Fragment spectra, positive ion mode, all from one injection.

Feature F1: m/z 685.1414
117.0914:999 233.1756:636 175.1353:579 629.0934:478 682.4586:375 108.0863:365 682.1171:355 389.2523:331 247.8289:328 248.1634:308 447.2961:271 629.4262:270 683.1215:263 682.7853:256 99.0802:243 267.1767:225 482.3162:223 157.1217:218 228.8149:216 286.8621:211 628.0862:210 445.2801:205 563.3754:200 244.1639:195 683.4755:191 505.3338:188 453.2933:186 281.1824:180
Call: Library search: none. No confident formula. Fragments with one fitting formula: 117.0914 C6H13O2+, 99.0802 C6H11O+. RT = 550 s

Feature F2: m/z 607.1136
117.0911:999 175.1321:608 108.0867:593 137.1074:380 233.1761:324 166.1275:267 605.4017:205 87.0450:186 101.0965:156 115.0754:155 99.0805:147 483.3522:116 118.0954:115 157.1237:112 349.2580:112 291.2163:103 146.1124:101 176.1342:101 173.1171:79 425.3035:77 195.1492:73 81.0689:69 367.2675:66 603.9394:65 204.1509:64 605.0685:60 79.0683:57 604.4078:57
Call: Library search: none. No confident formula. Fragments with one fitting formula: 173.1171 C9H17O3+, 137.1074 C8H13N2+, 117.0911 C6H13O2+, 115.0754 C6H11O2+, 101.0965 C6H13O+, 99.0805 C6H11O+. RT = 550 s

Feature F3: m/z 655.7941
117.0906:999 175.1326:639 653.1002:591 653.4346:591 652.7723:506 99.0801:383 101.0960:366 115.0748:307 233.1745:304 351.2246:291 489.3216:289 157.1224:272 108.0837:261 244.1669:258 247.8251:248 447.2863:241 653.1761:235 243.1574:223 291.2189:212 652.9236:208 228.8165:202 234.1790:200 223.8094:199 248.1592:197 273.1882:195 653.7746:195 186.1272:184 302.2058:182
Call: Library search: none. No confident formula. Fragments with one fitting formula: 157.1224 C9H17O2+, 101.0960 C6H13O+. RT = 551 s

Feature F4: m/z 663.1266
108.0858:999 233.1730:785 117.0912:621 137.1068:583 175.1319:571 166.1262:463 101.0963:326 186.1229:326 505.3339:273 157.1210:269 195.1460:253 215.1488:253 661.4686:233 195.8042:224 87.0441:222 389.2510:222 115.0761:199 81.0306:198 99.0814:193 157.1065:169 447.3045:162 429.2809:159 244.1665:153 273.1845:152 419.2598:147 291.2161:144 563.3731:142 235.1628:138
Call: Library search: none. No confident formula. Fragments with one fitting formula: 137.1068 C8H13N2+, 117.0912 C6H13O2+, 101.0963 C6H13O+, 87.0441 C4H7O2+. RT = 552 s

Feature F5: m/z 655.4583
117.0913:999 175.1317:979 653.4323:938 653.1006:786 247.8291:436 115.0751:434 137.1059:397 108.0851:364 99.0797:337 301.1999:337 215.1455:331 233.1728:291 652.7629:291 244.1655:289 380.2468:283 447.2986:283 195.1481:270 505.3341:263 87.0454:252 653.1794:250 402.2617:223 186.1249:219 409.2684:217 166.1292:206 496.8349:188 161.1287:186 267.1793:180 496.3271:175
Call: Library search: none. No confident formula. Fragments with one fitting formula: 161.1287 C7H17N2O2+, 117.0913 C6H13O2+, 115.0751 C6H11O2+. RT = 552 s

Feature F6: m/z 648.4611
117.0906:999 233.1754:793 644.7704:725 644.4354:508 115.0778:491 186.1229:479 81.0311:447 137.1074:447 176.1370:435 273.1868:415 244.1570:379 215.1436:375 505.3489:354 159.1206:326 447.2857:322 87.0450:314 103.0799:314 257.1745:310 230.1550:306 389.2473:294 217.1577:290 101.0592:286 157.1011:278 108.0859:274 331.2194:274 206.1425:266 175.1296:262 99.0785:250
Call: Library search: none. No confident formula. Fragments with one fitting formula: 157.1011 C12H13+, 137.1074 C8H13N2+. RT = 552 s

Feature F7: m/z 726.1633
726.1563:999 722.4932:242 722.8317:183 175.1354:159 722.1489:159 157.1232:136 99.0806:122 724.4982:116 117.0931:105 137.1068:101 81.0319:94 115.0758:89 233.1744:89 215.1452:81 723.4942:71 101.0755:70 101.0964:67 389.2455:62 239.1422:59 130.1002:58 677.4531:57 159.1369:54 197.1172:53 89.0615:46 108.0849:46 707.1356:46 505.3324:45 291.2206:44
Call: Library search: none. No confident formula. Fragments with one fitting formula: 137.1068 C8H13N2+, 115.0758 C6H11O2+, 101.0964 C6H13O+, 99.0806 C6H11O+. RT = 552 s

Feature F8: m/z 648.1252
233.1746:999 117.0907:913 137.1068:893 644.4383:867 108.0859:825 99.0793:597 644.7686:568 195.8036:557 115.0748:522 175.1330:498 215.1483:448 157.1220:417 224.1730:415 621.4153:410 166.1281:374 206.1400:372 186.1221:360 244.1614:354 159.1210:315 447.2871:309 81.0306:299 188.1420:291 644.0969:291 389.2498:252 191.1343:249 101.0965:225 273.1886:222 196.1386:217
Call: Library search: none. No confident formula. Fragments with one fitting formula: 157.1220 C9H17O2+, 137.1068 C8H13N2+, 101.0965 C6H13O+. RT = 553 s

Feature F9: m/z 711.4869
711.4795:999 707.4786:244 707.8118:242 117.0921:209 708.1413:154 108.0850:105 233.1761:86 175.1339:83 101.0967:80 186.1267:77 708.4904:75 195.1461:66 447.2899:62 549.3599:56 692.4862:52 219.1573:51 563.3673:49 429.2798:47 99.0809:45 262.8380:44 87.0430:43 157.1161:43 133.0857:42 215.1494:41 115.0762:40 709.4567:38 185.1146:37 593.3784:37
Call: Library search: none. No confident formula. Fragments with one fitting formula: 133.0857 C6H13O3+, 101.0967 C6H13O+, 99.0809 C6H11O+. Often a marker: 133.0857 (polyethylene glycol unit); isomers are possible. RT = 554 s

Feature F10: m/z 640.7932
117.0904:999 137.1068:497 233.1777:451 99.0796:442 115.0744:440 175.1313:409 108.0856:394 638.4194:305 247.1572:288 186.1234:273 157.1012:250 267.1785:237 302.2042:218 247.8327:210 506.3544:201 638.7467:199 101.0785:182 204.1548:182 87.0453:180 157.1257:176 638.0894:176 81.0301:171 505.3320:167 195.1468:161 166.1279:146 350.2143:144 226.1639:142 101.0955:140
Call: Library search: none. No confident formula. Fragments with one fitting formula: 157.1012 C12H13+, 137.1068 C8H13N2+. RT = 554 s

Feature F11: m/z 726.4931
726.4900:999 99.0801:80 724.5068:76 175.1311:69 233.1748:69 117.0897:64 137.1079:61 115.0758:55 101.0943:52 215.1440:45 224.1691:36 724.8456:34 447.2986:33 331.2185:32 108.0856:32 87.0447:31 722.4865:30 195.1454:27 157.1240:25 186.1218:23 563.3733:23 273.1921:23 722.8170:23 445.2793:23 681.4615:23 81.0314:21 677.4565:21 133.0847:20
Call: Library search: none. No confident formula. Fragments with one fitting formula: 137.1079 C8H13N2+, 115.0758 C6H11O2+, 87.0447 C4H7O2+. RT = 554 s

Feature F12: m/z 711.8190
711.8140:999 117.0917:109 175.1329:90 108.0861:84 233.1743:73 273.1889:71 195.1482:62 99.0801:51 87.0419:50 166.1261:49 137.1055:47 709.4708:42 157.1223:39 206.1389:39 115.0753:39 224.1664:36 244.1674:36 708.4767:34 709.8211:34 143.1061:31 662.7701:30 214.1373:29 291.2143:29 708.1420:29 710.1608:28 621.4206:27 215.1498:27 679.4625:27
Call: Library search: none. No confident formula. Fragments with one fitting formula: 157.1223 C9H17O2+, 115.0753 C6H11O2+. RT = 555 s

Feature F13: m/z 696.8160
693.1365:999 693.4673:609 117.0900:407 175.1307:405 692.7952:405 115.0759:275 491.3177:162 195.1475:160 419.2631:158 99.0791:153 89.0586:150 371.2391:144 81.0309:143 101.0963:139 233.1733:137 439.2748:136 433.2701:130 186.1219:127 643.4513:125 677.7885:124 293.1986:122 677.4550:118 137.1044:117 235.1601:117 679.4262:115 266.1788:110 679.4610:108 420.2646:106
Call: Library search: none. No confident formula. Fragments with one fitting formula: 115.0759 C6H11O2+, 101.0963 C6H13O+. RT = 555 s

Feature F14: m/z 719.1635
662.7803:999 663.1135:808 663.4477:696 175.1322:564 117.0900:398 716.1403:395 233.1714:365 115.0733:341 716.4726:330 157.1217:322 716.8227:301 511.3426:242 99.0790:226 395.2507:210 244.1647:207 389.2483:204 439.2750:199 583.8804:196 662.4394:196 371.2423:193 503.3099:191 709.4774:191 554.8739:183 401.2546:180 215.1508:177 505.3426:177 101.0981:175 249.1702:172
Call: Best ion formula, uncertain: C36H31O16+. A better scan would help confirm this. Some main peaks are unassigned, so the spectrum may be mixed. RT = 556 s

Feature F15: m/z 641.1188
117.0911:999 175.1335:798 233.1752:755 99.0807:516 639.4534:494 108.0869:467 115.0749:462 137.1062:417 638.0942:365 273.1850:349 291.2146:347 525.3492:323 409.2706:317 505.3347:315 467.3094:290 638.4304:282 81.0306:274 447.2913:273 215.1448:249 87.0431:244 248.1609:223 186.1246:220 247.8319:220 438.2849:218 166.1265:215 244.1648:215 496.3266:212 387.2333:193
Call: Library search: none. No confident formula. Fragments with one fitting formula: 117.0911 C6H13O2+, 99.0807 C6H11O+. RT = 556 s

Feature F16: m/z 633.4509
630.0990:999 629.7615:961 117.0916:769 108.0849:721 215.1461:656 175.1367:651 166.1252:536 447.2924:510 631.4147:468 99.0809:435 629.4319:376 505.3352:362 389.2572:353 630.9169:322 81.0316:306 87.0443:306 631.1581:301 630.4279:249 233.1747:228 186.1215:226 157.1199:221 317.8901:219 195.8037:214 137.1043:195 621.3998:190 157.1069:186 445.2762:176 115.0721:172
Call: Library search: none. No confident formula. Fragments with one fitting formula: 117.0916 C6H13O2+, 99.0809 C6H11O+, 87.0443 C4H7O2+. RT = 556 s

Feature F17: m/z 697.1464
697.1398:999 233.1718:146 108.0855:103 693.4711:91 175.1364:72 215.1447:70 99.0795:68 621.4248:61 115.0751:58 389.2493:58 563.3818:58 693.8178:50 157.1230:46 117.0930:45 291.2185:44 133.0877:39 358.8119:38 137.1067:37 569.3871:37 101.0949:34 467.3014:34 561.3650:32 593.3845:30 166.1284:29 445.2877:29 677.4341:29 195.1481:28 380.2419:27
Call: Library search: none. No confident formula. Fragments with one fitting formula: 137.1067 C8H13N2+, 115.0751 C6H11O2+. RT = 558 s

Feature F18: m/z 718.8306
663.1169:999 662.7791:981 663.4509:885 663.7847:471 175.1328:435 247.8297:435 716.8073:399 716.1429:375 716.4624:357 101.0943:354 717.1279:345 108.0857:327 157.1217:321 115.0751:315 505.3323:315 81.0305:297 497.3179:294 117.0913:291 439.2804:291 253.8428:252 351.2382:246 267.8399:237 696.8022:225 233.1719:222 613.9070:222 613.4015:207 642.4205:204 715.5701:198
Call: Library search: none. No confident formula. Fragments with one fitting formula: 117.0913 C6H13O2+, 115.0751 C6H11O2+. RT = 558 s

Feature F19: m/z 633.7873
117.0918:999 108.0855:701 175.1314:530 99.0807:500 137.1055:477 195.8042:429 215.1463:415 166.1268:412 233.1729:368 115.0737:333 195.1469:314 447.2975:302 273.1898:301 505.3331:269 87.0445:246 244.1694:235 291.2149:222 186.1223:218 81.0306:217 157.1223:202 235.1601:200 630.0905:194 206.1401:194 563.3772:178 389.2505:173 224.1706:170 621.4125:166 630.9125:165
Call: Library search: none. No confident formula. Fragments with one fitting formula: 157.1223 C9H17O2+, 99.0807 C6H11O+, 87.0445 C4H7O2+. RT = 559 s
